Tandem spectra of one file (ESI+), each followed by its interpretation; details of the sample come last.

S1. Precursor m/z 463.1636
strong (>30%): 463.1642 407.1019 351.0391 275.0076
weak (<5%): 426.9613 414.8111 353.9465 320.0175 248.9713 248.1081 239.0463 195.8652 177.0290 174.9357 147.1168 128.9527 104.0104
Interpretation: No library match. Ranked ion formulas (unconfirmed): C29H23N2O4+ 0.58; C21H27N4O6S+ 0.21; C17H33N2NaO7PS+ 0.13. If right, neutral C29H22N2O4, [M+H]+. Precursor loses C4H8 to 407.1019. Retention 10.0 min.

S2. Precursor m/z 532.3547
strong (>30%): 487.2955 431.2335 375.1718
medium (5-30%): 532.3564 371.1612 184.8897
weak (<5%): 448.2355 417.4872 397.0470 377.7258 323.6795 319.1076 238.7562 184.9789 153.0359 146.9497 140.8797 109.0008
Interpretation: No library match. Ranked ion formulas (unconfirmed): C31H51NO4P+ 0.10. Retention 11.5 min.

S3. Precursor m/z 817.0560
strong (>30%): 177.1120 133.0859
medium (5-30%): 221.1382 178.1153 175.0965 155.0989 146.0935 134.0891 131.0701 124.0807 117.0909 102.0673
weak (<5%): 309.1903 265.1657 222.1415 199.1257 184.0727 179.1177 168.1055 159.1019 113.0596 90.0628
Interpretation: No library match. Formula: undetermined. Low-mass fragments fit 133.0859 C6H13O3+, 117.0909 C6H13O2+. Possible markers: 133.0859 (polyethylene glycol unit). Retention 13.6 min.

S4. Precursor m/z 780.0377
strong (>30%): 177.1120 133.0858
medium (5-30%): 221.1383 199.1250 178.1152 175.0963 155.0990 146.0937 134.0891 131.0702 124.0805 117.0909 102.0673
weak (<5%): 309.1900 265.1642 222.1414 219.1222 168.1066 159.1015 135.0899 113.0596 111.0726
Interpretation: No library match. Formula: undetermined. Low-mass fragments fit 133.0858 C6H13O3+, 131.0702 C6H11O3+, 117.0909 C6H13O2+. Possible markers: 133.0858 (polyethylene glycol unit). Retention 15.6 min.

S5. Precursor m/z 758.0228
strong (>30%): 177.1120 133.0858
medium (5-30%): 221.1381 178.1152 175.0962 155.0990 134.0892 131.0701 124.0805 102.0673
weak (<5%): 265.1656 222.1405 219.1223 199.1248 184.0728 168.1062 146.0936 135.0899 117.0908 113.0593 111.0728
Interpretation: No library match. Formula: undetermined. Low-mass fragments fit 133.0858 C6H13O3+, 131.0701 C6H11O3+. Possible markers: 133.0858 (polyethylene glycol unit). Retention 15.8 min.

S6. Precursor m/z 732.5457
strong (>30%): 133.0859 [C6H13O3+]
medium (5-30%): 184.0732 [C9H12O4+•] 177.1121 [C8H17O4+]
weak (<5%): 221.1383 175.0965 131.0701 [C6H11O3+] 117.0909
Interpretation: Tentatively CCCCCCCCCCCCOCCOCCOCCOCCOCCOCCOCCOCCOCCOCCOCCOCCO or a related isomer (C36H74O13, [M+NH4]+). Likely class: Organooxygen compounds. Confidence 0.56. Retention 16.5 min.
Chance of each structure for C36H74O13 [M+NH4]+: 0.56 CCCCCCCCCCCCOCCOCCOCCOCCOCCOCCOCCOCCOCCOCCOCCOCCO; 0.44 not listed

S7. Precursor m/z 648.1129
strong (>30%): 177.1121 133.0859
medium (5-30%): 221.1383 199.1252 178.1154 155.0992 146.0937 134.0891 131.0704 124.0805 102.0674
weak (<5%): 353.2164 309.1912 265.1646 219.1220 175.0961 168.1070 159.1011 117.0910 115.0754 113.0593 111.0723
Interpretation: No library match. Formula: undetermined. Low-mass fragments fit 133.0859 C6H13O3+, 131.0704 C6H11O3+. Possible markers: 133.0859 (polyethylene glycol unit). Retention 16.7 min.

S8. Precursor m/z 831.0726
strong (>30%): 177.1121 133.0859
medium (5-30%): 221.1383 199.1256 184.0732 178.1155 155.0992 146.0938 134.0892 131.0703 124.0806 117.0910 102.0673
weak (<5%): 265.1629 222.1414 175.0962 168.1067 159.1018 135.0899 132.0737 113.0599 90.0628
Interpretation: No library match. Formula: undetermined. Low-mass fragments fit 133.0859 C6H13O3+, 131.0703 C6H11O3+, 117.0910 C6H13O2+. Possible markers: 133.0859 (polyethylene glycol unit). Retention 17.4 min.

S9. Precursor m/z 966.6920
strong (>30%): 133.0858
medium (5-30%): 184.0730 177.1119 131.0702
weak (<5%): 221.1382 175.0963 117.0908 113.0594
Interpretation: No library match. Formula: undetermined. Low-mass fragments fit 133.0858 C6H13O3+, 131.0702 C6H11O3+. Possible markers: 133.0858 (polyethylene glycol unit). Retention 17.5 min.

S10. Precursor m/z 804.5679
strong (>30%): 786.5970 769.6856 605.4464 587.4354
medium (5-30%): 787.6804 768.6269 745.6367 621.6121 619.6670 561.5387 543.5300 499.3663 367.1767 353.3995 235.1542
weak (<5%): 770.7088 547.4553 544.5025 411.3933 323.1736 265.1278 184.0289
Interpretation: Best ion formula, uncertain: C39H82NO15+. This scan alone may not settle the call. Retention 18.3 min.

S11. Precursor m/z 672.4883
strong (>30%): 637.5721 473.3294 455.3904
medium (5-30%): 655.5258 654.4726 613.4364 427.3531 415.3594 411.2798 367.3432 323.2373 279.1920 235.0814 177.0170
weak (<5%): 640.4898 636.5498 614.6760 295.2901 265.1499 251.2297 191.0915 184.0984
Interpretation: The ion is C33H70NO12+. This scan alone may not settle the call. Retention 18.8 min.

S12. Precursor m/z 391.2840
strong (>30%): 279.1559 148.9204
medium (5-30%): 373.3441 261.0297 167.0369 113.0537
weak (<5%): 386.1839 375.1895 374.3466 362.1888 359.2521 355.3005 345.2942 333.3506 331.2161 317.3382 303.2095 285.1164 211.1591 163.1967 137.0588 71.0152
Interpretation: Best ion formula, uncertain: C24H39O4+. Some main peaks are unassigned, so the spectrum may be mixed. Retention 18.8 min.

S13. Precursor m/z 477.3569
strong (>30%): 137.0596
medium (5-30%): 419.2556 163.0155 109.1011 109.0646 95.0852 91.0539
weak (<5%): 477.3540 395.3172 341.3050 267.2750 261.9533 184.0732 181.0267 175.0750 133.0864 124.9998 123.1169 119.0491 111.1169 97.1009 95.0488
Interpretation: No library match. Ranked ion formulas (unconfirmed): C29H49O5+ 0.76. Under C29H49O5+: main product ions: 137.0596 C8H9O2+, 119.0491 C8H7O+, 109.1011 C8H13+, 109.0646 C7H9O+, 95.0852 C7H11+, 91.0539 C7H7+. Retention 18.9 min.

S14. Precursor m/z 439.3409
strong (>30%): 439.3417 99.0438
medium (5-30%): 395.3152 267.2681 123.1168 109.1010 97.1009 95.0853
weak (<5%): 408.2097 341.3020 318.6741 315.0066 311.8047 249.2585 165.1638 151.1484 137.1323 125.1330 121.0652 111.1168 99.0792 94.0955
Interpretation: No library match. Ranked ion formulas (unconfirmed): C26H47O5+ 0.89. If right, neutral C26H46O5, [M+H]+. Under C26H47O5+: assigned ions: 395.3152 C24H43O4+, 267.2681 C18H35O+, 249.2585 C18H33+, 137.1323 C10H17+, 123.1168 C9H15+, 111.1168 C8H15+, 109.1010 C8H13+, 99.0438 C5H7O2+, 97.1009 C7H13+, 95.0853 C7H11+. Retention 19.1 min.

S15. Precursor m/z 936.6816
strong (>30%): 133.0858 [C6H13O3+]
medium (5-30%): 184.0731 [C9H12O4+•] 177.1121 [C8H17O4+] 175.0961 [C8H15O4+] 131.0701 [C6H11O3+]
weak (<5%): 862.6376 504.9124 293.2184 221.1376 132.1553 117.0904
Interpretation: Best ion formula, uncertain: C46H98NO17+. Confidence 0.58. Retention 19.6 min.
Chance of each structure for C46H94O17 [M+NH4]+: 0.45 CCCCCCCCCCCCCCOCCOCCOCCOCCOCCOCCOCCOCCOCCOCCOCCOCCOCCOCCOCCOCCO; 0.55 not listed

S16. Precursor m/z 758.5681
strong (>30%): 184.0125
medium (5-30%): 740.5287 699.5743 660.5547 [C41H74NO5+ loss of CH7O3P] 586.4427 [C29H65NO8P+ loss of C13H16] 573.4983 [C34H70O4P+ loss of C8H11NO4]
weak (<5%): 741.5338 732.6628 729.2075 722.7457 708.7488 698.5925 694.2430 686.4209 671.4758 670.5302 654.5091 617.6898 509.3195 503.2960 495.9874 281.1588
Interpretation: Best ion formula, uncertain: C42H81NO8P+. Likely class: Glycerophospholipids. Confidence 0.84. Retention 19.7 min.

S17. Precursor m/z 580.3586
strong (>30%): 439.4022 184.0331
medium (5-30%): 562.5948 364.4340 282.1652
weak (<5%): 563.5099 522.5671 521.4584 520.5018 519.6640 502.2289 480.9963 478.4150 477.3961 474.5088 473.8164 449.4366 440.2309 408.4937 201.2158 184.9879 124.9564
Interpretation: Best ion formula, uncertain: C28H55NO9P+. This scan alone may not settle the call. Retention 19.8 min.

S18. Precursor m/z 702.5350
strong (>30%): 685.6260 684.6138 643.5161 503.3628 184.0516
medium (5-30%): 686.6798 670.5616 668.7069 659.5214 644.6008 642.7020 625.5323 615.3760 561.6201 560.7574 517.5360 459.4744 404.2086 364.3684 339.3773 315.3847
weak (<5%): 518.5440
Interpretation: Best ion formula, uncertain: C35H76NO12+. This scan alone may not settle the call. Some main peaks are unassigned, so the spectrum may be mixed. Retention 19.8 min.

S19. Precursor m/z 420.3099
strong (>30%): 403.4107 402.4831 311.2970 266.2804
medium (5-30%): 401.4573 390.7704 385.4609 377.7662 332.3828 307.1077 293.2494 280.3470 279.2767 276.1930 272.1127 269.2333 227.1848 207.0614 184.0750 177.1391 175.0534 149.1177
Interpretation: Best ion formula, uncertain: C25H42NO4+. Some main peaks are unassigned, so the spectrum may be mixed. Retention 21.1 min.

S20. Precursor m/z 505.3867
strong (>30%): 395.3147 [C24H43O4+ loss of C7H10O] 341.3045 [C21H41O3+ loss of C10H12O2] 165.0908 [C10H13O2+] 123.0804 [C8H11O+]
medium (5-30%): 277.2173 [C18H29O2+] 267.2692 [C18H35O+] 183.1012 [C10H15O3+] 147.0801 [C10H11O+] 137.0959 [C9H13O+] 123.1167 [C9H15+] 121.0645 [C8H9O+] 119.0853 [C9H11+] 110.0598 109.1008 [C8H13+] 97.1011 [C7H13+] 95.0852 [C7H11+]
weak (<5%): 493.7515 444.5098 264.0605 263.7781 193.1272 151.1108
Interpretation: Best ion formula, uncertain: C31H53O5+. Confidence 0.76. Retention 21.2 min.

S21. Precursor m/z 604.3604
strong (>30%): 463.3414 [C28H47O5+ loss of C2H8NO4P] 184.0730 [C5H15NO4P+]
medium (5-30%): 313.2733 [C19H37O3+] 225.1117 [C12H17O4+] 169.0858 [C9H13O3+] 151.0752 [C9H11O2+] 109.0645 [C7H9O+]
weak (<5%): 551.6528 489.7262 422.7298 341.3039 323.0898 282.2781 266.2833 239.2354 215.0915 137.0596 123.1166 123.0794 109.1007 97.1011 95.0852 [C7H11+]
Interpretation: Best ion formula, uncertain: C30H55NO9P+. Confidence 0.62. Retention 21.3 min.

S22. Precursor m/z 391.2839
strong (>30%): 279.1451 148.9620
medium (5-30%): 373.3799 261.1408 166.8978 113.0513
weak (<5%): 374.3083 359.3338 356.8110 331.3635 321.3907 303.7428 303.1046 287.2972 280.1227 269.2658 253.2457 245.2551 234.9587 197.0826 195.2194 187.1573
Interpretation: Best ion formula, uncertain: C24H39O4+. This scan alone may not settle the call. Some main peaks are unassigned, so the spectrum may be mixed. Retention 21.9 min.

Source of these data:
Species: Papio anubis
Instrument: LTQ Orbitrap Velos (Thermo Scientific)
Preparation in this study: Lipid extraction from fetal left ventricle tissue; nanoACQUITY UPLC HSS T3 reverse-phase column, positive ESI, LTQ Orbitrap Velos, m/z 200-2000.
Material: fetal cardiac tissue
Project: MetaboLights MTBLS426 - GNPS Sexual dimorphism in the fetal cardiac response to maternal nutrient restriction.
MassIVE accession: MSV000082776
